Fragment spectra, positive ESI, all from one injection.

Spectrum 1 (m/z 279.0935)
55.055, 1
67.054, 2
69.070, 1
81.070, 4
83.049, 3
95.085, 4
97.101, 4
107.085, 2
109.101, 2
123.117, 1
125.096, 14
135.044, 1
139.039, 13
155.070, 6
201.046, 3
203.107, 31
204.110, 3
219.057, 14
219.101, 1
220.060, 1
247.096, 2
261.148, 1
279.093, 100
Tentative composition C18H16OP+. A better scan would help confirm this. Elutes at 299 s.

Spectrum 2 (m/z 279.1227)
67.054, 7 C5H7+
81.070, 10 C6H9+
83.049, 8 C5H7O+
95.086, 11 C7H11+
97.101, 3
107.086, 4 C8H11+
109.101, 6 C8H13+
123.117, 3
125.023, 11 C6H5O3+
125.096, 12 C8H13O+
131.086, 4 C10H11+
135.044, 4 C8H7O2+
139.039, 32 C7H7O3+
155.070, 5 C8H11O3+
177.091, 3
188.083, 3
191.107, 4
203.107, 100 C13H15O2+
204.110, 8
219.057, 11
219.101, 13 C13H15O3+
247.096, 10 C14H15O4+
Ion C15H19O5+, likely [M+H]+ of C15H18O5; structure open. Estimated probability 0.85. Elutes at 301 s.

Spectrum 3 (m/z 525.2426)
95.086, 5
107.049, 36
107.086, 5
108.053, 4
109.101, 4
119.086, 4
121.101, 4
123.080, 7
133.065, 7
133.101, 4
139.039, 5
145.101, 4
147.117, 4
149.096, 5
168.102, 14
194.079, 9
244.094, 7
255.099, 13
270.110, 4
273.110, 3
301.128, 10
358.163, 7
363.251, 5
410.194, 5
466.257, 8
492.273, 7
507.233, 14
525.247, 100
Neutral losses: H2O to 507.233. Fragments with one fitting formula: 149.096 C10H13O+, 145.101 C11H13+, 139.039 C7H7O3+, 123.080 C8H11O+, 119.086 C9H11+, 109.101 C8H13+, 107.086 C8H11+, 107.049 C7H7O+, 95.086 C7H11+. No confident formula. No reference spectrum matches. Elutes at 302 s.

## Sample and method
Species: Alternaria
Mass spectrometer: Q Exactive
Material: fungal culture extract
Time: 3 weeks
Method: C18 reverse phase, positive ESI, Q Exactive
Extract: ethyl acetate
Dataset: Chemical and Genetic Fungal Diversity
Keywords: LCMS, ALTERNARIA
